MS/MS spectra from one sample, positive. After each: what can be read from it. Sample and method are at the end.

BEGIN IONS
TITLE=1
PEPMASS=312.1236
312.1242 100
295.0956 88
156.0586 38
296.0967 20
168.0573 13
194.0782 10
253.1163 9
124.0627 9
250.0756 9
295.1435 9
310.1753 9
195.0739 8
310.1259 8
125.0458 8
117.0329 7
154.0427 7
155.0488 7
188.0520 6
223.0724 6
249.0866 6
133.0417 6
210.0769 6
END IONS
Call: Formula candidates: C10H22N3O6S+ 0.32. Mass differences fit NH3 to 295.0956. Observed at 3.4 min.

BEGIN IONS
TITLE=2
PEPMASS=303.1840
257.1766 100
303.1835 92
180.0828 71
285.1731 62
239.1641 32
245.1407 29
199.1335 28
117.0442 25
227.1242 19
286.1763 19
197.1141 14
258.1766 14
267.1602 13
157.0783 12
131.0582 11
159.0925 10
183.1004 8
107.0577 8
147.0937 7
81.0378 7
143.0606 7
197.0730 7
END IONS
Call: Mass differences fit H2O to 285.1731, CH2O2 to 257.1766. Low-mass fragments fit 143.0606 C9H7N2+, 117.0442 C7H5N2+. Observed at 3.6 min.

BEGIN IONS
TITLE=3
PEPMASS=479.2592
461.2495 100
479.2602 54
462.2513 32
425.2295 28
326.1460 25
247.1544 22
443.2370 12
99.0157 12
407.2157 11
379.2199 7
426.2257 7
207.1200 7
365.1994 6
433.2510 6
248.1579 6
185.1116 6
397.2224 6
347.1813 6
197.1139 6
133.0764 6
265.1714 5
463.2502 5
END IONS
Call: Mass differences fit 2 H2O to 443.2370. Low-mass fragments fit 133.0764 C8H9N2+. Observed at 3.6 min.

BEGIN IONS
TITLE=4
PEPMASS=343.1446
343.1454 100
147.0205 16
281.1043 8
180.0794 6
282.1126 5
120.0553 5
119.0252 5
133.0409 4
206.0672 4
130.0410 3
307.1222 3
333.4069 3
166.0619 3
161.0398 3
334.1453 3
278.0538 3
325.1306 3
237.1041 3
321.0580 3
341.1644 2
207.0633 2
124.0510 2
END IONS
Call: Mass differences fit 2 H2O to 307.1222. Low-mass fragments fit 120.0553 C6H6N3+. Observed at 3.6 min.

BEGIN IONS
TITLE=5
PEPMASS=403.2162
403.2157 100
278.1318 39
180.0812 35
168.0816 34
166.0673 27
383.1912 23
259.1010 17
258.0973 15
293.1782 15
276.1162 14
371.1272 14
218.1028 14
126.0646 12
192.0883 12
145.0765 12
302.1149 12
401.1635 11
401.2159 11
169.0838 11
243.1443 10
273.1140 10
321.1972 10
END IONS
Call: Low-mass fragments fit 168.0816 C12H10N+, 145.0765 C9H9N2+. Observed at 3.6 min.

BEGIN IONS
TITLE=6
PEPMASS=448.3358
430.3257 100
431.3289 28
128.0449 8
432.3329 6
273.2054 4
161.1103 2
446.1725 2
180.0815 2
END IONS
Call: Formula candidates: C27H47NO2P+ 0.87. If right, neutral C27H46NO2P, [M+H]+. Observed at 3.6 min.

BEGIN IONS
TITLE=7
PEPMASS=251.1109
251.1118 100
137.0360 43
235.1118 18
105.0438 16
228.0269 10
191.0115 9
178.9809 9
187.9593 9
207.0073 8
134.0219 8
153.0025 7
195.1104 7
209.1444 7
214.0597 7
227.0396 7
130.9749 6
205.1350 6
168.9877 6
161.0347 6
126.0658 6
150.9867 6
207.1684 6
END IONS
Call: Low-mass fragments fit 126.0658 C5H8N3O+. Observed at 3.7 min.

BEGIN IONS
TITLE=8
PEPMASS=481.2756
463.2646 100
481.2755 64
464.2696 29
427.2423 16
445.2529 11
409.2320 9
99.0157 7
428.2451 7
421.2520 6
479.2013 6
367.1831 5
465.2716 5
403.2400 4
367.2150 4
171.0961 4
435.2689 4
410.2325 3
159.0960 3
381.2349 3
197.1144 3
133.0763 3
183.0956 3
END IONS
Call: Formula candidates: C25H41N2O5S+ 0.71. Assuming C25H41N2O5S+: assigned ions: 463.2646 C25H39N2O4S+, 445.2529 C25H37N2O3S+, 427.2423 C25H35N2O2S+, 409.2320 C25H33N2OS+. Mass differences fit 2 H2O to 445.2529, 3 H2O to 427.2423. Observed at 3.7 min.

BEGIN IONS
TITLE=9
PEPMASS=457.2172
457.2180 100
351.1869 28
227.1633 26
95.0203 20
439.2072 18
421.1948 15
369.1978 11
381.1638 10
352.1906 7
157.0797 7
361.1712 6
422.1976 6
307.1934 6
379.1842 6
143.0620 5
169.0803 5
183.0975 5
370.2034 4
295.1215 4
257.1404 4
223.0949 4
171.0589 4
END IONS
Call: Mass differences fit 2 H2O to 421.1948. Observed at 3.7 min.

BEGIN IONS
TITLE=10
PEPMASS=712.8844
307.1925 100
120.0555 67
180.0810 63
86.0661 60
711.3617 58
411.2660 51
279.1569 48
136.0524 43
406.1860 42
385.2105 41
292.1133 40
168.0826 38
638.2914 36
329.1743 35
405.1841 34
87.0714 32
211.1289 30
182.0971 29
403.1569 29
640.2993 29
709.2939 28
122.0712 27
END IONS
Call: Low-mass fragments fit 122.0712 C6H8N3+, 120.0555 C6H6N3+. Observed at 3.8 min.

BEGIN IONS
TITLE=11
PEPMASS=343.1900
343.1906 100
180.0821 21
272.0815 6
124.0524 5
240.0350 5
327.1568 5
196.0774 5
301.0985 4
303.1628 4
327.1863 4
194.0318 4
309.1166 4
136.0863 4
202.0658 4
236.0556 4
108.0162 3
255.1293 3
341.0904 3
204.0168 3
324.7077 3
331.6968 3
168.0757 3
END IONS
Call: Low-mass fragments fit 136.0863 C7H10N3+. Observed at 3.9 min.

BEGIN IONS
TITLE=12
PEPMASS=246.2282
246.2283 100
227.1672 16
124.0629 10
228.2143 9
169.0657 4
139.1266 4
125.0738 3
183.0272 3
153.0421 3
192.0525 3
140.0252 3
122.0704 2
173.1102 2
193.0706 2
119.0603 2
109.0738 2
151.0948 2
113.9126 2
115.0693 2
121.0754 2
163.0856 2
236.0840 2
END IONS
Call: Not annotated. Observed at 4.0 min.

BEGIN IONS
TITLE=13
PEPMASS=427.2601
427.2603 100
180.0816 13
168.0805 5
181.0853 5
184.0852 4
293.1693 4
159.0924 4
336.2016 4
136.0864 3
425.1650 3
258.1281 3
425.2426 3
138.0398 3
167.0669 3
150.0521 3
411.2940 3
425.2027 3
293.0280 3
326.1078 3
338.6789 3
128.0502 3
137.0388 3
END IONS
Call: Low-mass fragments fit 136.0864 C7H10N3+, 128.0502 C9H6N+. Observed at 4.0 min.

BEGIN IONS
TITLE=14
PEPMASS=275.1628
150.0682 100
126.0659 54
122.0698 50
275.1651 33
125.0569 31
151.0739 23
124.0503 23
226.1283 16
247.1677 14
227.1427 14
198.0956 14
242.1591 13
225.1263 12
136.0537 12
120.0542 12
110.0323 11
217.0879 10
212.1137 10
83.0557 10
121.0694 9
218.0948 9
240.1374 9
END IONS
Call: Mass differences fit CO to 247.1677. Low-mass fragments fit 126.0659 C5H8N3O+, 124.0503 C5H6N3O+. Observed at 4.0 min.

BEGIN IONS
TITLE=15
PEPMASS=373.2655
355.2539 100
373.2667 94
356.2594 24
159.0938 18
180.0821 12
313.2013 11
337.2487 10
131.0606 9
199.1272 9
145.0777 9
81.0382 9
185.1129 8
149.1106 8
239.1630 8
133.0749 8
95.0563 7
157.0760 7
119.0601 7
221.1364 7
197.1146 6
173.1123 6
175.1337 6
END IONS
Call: Mass differences fit H2O to 355.2539. Low-mass fragments fit 157.0760 C10H9N2+, 131.0606 C8H7N2+, 119.0601 C7H7N2+. Observed at 4.0 min.

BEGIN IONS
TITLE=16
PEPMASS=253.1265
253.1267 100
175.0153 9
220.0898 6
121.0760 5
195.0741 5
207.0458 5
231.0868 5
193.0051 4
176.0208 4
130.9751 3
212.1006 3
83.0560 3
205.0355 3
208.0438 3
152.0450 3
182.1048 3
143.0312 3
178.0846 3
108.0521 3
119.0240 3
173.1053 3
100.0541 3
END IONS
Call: No confident match or formula. Observed at 4.0 min.

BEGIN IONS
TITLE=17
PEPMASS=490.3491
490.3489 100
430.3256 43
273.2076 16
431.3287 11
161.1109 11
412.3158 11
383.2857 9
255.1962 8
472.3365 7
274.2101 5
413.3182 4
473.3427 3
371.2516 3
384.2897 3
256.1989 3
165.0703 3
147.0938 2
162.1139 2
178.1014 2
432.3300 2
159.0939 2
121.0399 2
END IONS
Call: Mass differences fit H2O to 472.3365, C2H4O2 to 430.3256. Observed at 4.1 min.

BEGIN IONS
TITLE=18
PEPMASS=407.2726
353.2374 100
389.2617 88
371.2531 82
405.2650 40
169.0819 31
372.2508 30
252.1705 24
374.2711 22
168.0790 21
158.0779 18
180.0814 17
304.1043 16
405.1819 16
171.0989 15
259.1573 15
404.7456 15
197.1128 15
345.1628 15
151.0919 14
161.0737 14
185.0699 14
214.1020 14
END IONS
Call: Mass differences fit 3 H2O to 353.2374. Observed at 4.1 min.

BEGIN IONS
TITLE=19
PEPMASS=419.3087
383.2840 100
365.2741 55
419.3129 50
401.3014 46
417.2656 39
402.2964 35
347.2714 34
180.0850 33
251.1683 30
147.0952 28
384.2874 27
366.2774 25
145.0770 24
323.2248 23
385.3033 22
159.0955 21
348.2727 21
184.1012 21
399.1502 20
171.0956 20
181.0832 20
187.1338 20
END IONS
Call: Mass differences fit 2 H2O to 383.2840, 3 H2O to 365.2741. Observed at 4.1 min.

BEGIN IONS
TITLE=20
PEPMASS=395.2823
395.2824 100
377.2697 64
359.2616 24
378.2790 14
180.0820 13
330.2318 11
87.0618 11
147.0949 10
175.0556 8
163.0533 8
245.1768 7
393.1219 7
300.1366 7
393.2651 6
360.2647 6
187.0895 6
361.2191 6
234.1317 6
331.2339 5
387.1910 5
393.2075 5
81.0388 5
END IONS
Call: Mass differences fit H2O to 377.2697. Observed at 4.1 min.

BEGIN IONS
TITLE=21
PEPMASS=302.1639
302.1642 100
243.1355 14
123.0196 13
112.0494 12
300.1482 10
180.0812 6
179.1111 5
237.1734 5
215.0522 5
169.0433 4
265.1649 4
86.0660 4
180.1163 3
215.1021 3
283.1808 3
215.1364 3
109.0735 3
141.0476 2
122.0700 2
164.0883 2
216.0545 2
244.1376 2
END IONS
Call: Unknown. Observed at 4.2 min.

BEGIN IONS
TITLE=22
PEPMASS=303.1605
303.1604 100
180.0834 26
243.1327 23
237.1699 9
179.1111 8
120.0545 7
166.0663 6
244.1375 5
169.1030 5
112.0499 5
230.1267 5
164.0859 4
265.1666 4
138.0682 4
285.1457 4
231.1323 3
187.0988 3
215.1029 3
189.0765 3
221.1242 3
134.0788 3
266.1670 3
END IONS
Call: Low-mass fragments fit 112.0499 C4H6N3O+. Observed at 4.2 min.

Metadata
Source: Homo sapiens
Acquired on: maXis
Treatment: storage in 95% ethanol
Material: feces on swab
Project: 20200205 FecalKit LCMS Evaluation
Tags: fecal, swabs
MassIVE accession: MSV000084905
